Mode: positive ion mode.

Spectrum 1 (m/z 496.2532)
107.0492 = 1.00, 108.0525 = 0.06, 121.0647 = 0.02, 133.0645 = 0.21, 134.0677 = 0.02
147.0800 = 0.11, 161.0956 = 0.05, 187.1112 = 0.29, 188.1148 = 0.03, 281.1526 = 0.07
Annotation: Tentatively OCC1OC(OC(CCc2ccc(O)cc2)CC(O)CCc2ccc(O)cc2)C(O)C(O)C1O or a related isomer (C25H34O9, [M+NH4]+). Estimated probability 0.52. Observed at 7.8 min.
Assigned peaks: 187.1112 = C13H15O+; 161.0956 = C11H13O+; 147.0800 = C10H11O+; 133.0645 = C9H9O+; 107.0492 = C7H7O+
Candidates for C25H34O9 [M+NH4]+, with the chance of each: OCC1OC(OC(CCc2ccc(O)cc2)CC(O)CCc2ccc(O)cc2)C(O)C(O)C1O: 0.52; OCC1OC(OC(CCc2ccc(O)cc2)C(O)CCCc2ccc(O)cc2)C(O)C(O)C1O: 0.06; something else: 0.42

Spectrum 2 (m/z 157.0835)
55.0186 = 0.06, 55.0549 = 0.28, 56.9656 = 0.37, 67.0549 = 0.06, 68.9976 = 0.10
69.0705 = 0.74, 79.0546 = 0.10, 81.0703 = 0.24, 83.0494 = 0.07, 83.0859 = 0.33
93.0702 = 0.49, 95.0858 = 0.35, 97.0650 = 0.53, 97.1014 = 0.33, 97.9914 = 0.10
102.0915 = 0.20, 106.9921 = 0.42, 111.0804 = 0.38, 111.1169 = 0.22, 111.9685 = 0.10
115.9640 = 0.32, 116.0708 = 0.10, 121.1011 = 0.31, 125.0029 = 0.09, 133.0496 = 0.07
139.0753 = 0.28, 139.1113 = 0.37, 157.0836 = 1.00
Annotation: Ion formula probably C6H14NaO3+. A better scan would help confirm this. Observed at 7.8 min.

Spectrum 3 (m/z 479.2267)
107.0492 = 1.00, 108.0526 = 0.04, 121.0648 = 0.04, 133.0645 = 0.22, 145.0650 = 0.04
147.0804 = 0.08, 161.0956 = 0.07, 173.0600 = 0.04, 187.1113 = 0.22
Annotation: Tentatively OCC1OC(OC(CCc2ccc(O)cc2)CC(O)CCc2ccc(O)cc2)C(O)C(O)C1O or a related isomer (C25H34O9, [M+H]+). Estimated probability 0.61. Observed at 7.8 min.
Assigned peaks: 187.1113 = C13H15O+; 161.0956 = C11H13O+; 147.0804 = C10H11O+; 133.0645 = C9H9O+; 121.0648 = C8H9O+; 107.0492 = C7H7O+
Candidates for C25H34O9 [M+H]+, with the chance of each: OCC1OC(OC(CCc2ccc(O)cc2)CC(O)CCc2ccc(O)cc2)C(O)C(O)C1O: 0.61; OCC1OC(OC(CCCCc2ccc(O)c(O)c2)CCc2ccc(O)cc2)C(O)C(O)C1O: 0.05; something else: 0.34

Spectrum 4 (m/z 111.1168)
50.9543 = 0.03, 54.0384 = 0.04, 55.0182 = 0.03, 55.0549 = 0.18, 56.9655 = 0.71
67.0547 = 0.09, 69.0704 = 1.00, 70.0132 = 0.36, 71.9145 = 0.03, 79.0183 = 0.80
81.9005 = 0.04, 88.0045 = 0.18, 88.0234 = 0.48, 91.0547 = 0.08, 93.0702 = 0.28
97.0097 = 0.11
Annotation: Ion formula probably C8H15+. A better scan would help confirm this. Some main peaks are unassigned, so the spectrum may be mixed. Observed at 7.8 min.

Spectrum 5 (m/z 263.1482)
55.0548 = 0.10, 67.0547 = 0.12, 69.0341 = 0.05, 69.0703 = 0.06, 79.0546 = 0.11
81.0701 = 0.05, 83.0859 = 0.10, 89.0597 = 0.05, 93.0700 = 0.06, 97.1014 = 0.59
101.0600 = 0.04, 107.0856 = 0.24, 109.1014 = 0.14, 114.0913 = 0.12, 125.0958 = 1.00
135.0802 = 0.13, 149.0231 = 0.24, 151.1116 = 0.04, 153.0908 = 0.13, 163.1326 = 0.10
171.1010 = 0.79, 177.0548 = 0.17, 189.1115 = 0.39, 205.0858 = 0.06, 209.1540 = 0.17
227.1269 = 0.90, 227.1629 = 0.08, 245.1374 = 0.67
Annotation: Likely the lipid MG 9:1;O2 (C12H22O6, [M+H]+). Estimated probability 0.76. Observed at 7.9 min.
Assigned peaks: 245.1374 = C12H21O5+ loss of H2O; 227.1269 = C12H19O4+ loss of 2 H2O; 189.1115 = C9H17O4+ loss of C3H6O2; 171.1010 = C9H15O3+ loss of C3H8O3; 163.1326 = C8H19O3+ loss of C4H4O3; 153.0908 = C9H13O2+ loss of C3H10O4; 151.1116 = C10H15O+ loss of C2H8O5; 135.0802 = C9H11O+ loss of C3H12O5; 125.0958 = C8H13O+ loss of C4H10O5; 109.1014 = C8H13+ loss of C4H10O6; 107.0856 = C8H11+ loss of C4H12O6; 101.0600 = C5H9O2+ loss of C7H14O4; 97.1014 = C7H13+ loss of C5H10O6; 93.0700 = C7H9+ loss of C5H14O6; 89.0597 = C4H9O2+ loss of C8H14O4; 83.0859 = C6H11+ loss of C6H12O6; 81.0701 = C6H9+ loss of C6H14O6; 79.0546 = C6H7+ loss of C6H16O6; 69.0703 = C5H9+ loss of C7H14O6; 69.0341 = C4H5O+ loss of C8H18O5; 67.0547 = C5H7+ loss of C7H16O6; 55.0548 = C4H7+

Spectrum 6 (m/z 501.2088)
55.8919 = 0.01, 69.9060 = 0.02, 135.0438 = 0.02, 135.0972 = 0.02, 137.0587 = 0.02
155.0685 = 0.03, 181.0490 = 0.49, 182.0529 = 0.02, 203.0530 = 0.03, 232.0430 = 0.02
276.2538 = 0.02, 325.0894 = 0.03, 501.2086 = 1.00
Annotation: Tentatively OCC1OC(OC(CCc2ccc(O)cc2)CC(O)CCc2ccc(O)cc2)C(O)C(O)C1O or a related isomer (C25H34O9, [M+Na]+). This ion alone may not settle the call. Estimated probability 0.56. Observed at 7.9 min.
Assigned peaks: 501.2086 = C25H34NaO9+ (precursor); 203.0530 = C6H12NaO6+; 181.0490 = C9H9O4+; 155.0685 = C6H12NaO3+

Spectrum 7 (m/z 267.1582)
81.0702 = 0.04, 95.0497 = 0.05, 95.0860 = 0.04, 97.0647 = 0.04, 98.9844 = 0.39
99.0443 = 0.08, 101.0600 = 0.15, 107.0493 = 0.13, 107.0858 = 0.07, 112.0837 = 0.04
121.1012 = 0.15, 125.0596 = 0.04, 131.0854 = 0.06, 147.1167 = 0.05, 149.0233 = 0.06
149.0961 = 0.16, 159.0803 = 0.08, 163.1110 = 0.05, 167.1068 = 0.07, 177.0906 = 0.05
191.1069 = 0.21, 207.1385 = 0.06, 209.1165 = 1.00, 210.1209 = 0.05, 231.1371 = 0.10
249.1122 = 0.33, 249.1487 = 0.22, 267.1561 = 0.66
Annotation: Neutral losses: H2O to 249.1487, 2 H2O to 231.1371, C6H10O4 to 121.1012. Small ions: 131.0854 C10H11+, 121.1012 C9H13+, 107.0858 C8H11+. Formula: undetermined. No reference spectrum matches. Observed at 7.9 min.

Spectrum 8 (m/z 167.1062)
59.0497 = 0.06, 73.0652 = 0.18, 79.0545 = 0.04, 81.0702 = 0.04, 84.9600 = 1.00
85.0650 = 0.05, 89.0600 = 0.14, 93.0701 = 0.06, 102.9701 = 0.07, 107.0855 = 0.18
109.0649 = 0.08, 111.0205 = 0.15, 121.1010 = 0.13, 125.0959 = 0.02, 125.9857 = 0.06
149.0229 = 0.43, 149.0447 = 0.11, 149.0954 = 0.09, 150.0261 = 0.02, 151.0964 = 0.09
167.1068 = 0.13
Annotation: C10H15O2+; most likely C10H14O2 as [M+H]+. No structure assigned. Some main peaks are unassigned, so the spectrum may be mixed. Observed at 7.9 min.

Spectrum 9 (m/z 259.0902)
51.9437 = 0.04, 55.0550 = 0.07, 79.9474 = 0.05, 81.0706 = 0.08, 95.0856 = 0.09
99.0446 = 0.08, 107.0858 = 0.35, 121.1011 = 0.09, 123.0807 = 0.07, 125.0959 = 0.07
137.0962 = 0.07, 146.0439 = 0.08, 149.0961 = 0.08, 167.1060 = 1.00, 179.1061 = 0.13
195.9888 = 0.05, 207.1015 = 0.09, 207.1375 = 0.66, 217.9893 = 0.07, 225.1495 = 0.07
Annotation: Small ions: 107.0858 C8H11+, 99.0446 C5H7O2+, 95.0856 C7H11+, 81.0706 C6H9+, 55.0550 C4H7+. Formula: undetermined. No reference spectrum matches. Observed at 7.9 min.

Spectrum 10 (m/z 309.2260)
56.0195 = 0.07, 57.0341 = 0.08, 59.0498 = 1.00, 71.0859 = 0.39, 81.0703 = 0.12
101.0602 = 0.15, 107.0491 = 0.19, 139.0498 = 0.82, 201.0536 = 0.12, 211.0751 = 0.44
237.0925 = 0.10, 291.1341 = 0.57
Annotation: Ion formula probably C15H33O6+. A better scan would help confirm this. Observed at 7.9 min.

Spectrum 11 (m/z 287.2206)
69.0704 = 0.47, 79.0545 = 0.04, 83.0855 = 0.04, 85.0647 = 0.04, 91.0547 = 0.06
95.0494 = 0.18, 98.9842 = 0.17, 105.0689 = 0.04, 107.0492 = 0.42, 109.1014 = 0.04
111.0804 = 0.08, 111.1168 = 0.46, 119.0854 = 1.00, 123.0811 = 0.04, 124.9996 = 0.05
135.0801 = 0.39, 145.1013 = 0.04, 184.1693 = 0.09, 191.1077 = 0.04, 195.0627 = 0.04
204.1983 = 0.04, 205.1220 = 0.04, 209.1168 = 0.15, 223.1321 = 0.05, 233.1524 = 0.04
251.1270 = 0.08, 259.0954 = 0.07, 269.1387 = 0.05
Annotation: [M+H]+ of C16H30O4, probably 2,2,4-Trimethyl-1,3-pentadienol diisobutyrate, CC(C)C(=O)OCC(C)(C)C(OC(=O)C(C)C)C(C)C. Estimated probability 0.78. Observed at 7.9 min.
Assigned peaks: 135.0801 = C9H11O+ loss of C7H20O3; 123.0811 = C8H11O+ loss of C8H20O3; 119.0854 = C9H11+ loss of C7H20O4; 111.1168 = C8H15+ loss of C8H16O4; 111.0804 = C7H11O+ loss of C9H20O3; 107.0492 = C7H7O+ loss of C9H24O3; 95.0494 = C6H7O+ loss of C10H24O3; 91.0547 = C7H7+ loss of C9H24O4; 85.0647 = C5H9O+; 83.0855 = C6H11+; 69.0704 = C5H9+
Candidates for C16H30O4 [M+H]+, with the chance of each: 2,2,4-Trimethyl-1,3-pentadienol diisobutyrate, CC(C)C(=O)OCC(C)(C)C(OC(=O)C(C)C)C(C)C: 0.78; something else: 0.22

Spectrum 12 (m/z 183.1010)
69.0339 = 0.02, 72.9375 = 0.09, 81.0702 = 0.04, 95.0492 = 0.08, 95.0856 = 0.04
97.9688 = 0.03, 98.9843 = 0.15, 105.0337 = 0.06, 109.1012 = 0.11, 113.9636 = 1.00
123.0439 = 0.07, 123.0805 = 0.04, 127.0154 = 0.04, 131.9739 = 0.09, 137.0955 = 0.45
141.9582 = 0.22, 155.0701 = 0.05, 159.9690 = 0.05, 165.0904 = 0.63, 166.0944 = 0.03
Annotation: C10H15O3+; most likely C10H14O3 as [M+H]+. No structure assigned. Some main peaks are unassigned, so the spectrum may be mixed. Observed at 7.9 min.

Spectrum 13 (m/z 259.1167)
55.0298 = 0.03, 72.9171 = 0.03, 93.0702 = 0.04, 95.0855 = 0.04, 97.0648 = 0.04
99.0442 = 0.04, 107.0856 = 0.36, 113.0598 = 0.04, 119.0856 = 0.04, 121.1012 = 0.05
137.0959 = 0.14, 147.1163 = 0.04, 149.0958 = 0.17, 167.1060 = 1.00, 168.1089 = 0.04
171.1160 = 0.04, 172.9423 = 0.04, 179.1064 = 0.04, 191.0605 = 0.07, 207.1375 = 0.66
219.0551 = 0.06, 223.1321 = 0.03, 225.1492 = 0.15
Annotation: C12H19O6+; most likely C12H18O6 as [M+H]+. No structure assigned. Estimated probability 0.79. Observed at 7.9 min.
Assigned peaks: 167.1060 = C10H15O2+ loss of C2H4O4; 149.0958 = C10H13O+ loss of C2H6O5; 147.1163 = C11H15+ loss of CH4O6; 137.0959 = C9H13O+ loss of C3H6O5; 121.1012 = C9H13+ loss of C3H6O6; 107.0856 = C8H11+ loss of C4H8O6; 99.0442 = C5H7O2+ loss of C7H12O4; 97.0648 = C6H9O+ loss of C6H10O5; 93.0702 = C7H9+ loss of C5H10O6
Candidates for C12H18O6 [M+H]+, with the chance of each: CC1(C(=O)O)CC(C)(C(=O)O)CC(C)(C(=O)O)C1: 0.21; something else: 0.79

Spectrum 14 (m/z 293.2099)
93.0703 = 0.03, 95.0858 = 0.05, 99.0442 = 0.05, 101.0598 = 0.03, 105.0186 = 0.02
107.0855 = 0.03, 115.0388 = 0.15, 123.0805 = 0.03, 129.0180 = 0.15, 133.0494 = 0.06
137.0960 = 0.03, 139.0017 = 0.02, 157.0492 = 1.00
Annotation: Ion formula probably C18H29O3+. This spectrum alone may not be enough to confirm it. Some main peaks are unassigned, so the spectrum may be mixed. Observed at 7.9 min.

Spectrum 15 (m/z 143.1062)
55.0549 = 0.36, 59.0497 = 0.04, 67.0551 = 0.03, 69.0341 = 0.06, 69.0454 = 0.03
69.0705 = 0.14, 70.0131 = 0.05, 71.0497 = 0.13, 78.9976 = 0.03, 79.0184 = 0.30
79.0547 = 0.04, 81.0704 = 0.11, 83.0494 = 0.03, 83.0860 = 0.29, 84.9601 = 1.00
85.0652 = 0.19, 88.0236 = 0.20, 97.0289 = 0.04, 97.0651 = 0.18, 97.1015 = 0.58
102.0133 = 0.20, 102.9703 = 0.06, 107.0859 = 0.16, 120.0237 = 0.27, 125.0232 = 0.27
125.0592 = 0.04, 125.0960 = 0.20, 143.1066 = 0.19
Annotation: C8H15O2+; most likely C8H14O2 as [M+H]+. No structure assigned. Estimated probability 0.88. Observed at 8.0 min.
Assigned peaks: 143.1066 = C8H15O2+ (precursor); 125.0960 = C8H13O+ loss of H2O; 107.0859 = C8H11+ loss of 2 H2O; 97.1015 = C7H13+ loss of CH2O2; 97.0651 = C6H9O+ loss of C2H6O; 85.0652 = C5H9O+ loss of C3H6O; 83.0860 = C6H11+ loss of C2H4O2; 81.0704 = C6H9+ loss of C2H6O2; 71.0497 = C4H7O+ loss of C4H8O; 69.0705 = C5H9+ loss of C3H6O2; 69.0341 = C4H5O+ loss of C4H10O; 55.0549 = C4H7+ loss of C4H8O2

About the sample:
Listed for the study as a whole: Bacteria, Fungi
Acquired on: Q Exactive Plus
Preparation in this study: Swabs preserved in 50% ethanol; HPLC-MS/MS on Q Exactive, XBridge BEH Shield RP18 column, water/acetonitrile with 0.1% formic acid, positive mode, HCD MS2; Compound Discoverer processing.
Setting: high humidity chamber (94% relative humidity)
Material: building material coupon swab
Study: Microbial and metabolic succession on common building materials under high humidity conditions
Tags: metabolomics, built environment
Accession: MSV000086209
